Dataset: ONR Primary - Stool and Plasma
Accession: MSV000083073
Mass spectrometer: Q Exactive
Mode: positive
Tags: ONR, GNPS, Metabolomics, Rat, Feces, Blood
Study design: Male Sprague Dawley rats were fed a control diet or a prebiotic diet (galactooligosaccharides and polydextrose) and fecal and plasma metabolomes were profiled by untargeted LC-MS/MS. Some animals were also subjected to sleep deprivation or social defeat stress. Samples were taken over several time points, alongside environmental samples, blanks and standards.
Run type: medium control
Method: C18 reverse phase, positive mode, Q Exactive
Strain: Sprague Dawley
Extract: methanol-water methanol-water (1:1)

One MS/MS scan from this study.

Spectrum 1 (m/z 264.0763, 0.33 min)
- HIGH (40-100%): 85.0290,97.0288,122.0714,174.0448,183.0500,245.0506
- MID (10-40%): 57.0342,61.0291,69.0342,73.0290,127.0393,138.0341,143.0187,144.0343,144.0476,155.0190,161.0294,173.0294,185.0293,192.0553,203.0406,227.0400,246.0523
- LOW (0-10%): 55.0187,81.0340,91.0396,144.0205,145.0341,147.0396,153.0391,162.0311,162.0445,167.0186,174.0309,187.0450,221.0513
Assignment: Fragments with one fitting formula: 127.0393 C6H7O3+, 122.0714 C6H8N3+, 97.0288 C5H5O2+, 91.0396 C3H7O3+, 85.0290 C4H5O2+, 81.0340 C5H5O+, 73.0290 C3H5O2+, 69.0342 C4H5O+, 61.0291 C2H5O2+, 57.0342 C3H5O+, 55.0187 C3H3O+.
